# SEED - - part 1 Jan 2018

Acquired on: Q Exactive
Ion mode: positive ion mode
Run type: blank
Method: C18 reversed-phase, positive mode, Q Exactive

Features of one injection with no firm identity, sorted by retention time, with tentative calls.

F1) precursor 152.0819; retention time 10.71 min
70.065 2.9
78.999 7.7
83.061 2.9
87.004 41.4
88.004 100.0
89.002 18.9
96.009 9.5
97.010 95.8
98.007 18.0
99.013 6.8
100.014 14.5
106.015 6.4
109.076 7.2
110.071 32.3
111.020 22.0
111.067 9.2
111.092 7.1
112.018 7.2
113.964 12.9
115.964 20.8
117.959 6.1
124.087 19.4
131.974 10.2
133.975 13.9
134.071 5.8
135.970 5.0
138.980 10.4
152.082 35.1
Ion formula probably C7H10N3O+. Some main peaks are unassigned, so the spectrum may be mixed.

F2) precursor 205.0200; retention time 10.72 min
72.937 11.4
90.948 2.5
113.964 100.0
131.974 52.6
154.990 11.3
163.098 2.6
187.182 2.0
Likely inorganic or metal-containing ion. Confidence 0.80.

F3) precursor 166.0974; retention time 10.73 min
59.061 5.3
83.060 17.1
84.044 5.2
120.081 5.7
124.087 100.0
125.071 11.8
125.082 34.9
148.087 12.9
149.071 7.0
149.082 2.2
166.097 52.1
C8H12N3O+; most likely C8H11N3O as [M+H]+. No structure assigned. Confidence 0.88.
Assigned peaks: 166.097 precursor; 149.071 C8H9N2O+ (loss of NH3); 148.087 C8H10N3+ (loss of H2O); 125.071 C6H9N2O+ (loss of C2H3N); 124.087 C6H10N3+ (loss of C2H2O); 84.044 C4H6NO+ (loss of C4H6N2); 83.060 C4H7N2+ (loss of C4H5NO); 59.061 C2H7N2+
Candidates for C8H11N3O [M+H]+, with the chance of each: N-(2,5-dimethylpyrimidin-4-yl)acetamide, CC(=O)Nc1nc(C)ncc1C (in silico) 0.09; CC(=O)Nc1cnc(C)nc1C (in silico) 0.04; CC(=O)Nc1nc(C)cnc1C (in silico) 0.04; none of these 0.83

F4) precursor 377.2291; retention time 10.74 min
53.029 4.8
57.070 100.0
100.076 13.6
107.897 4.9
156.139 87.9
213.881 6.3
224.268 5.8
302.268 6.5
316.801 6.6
Small ions: 156.139 C9H18NO+, 57.070 C4H9+. No formula scored well. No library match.

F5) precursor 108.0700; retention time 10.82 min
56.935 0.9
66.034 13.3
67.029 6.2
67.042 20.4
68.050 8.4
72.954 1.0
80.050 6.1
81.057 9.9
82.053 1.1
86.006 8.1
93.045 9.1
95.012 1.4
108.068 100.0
Small ions: 93.045 C5H5N2+, 80.050 C5H6N+, 68.050 C4H6N+, 67.029 C3H3N2+, 66.034 C4H4N+. No formula scored well. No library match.

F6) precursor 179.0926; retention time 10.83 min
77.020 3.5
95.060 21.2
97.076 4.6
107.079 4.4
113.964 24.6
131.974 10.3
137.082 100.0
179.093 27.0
C8H11N4O+; most likely C8H10N4O as [M+H]+. No structure assigned. Confidence 0.75.
Assigned peaks: 179.093 precursor; 137.082 C6H9N4+ (loss of C2H2O); 97.076 C5H9N2+ (loss of C3H2N2O); 95.060 C5H7N2+ (loss of C3H4N2O)
Candidates for C8H10N4O [M+H]+, with the chance of each: CC(=O)Nc1c(C#N)c(C)nn1C (in silico) 0.19; none of these 0.81

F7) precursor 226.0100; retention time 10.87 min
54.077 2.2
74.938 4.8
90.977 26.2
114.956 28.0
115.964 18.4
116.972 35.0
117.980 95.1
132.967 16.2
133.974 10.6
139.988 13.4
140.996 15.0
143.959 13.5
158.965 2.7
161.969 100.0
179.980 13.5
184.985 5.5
Likely inorganic or metal-containing ion. Confidence 0.80.

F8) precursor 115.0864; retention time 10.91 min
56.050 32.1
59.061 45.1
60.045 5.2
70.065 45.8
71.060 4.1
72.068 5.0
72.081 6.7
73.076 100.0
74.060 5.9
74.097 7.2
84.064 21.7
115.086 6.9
C5H11N2O+; most likely C5H10N2O as [M+H]+. No structure assigned. Confidence 0.74.
Assigned peaks: 115.086 precursor; 74.060 C3H8NO+ (loss of C2H3N); 73.076 C3H9N2+ (loss of C2H2O); 72.081 C4H10N+ (loss of HNCO); 71.060 C3H7N2+ (loss of C2H4O); 70.065 C4H8N+ (loss of CH3NO); 60.045 C2H6NO+ (loss of C3H5N); 59.061 C2H7N2+ (loss of C3H4O); 56.050 C3H6N+ (loss of C2H5NO)
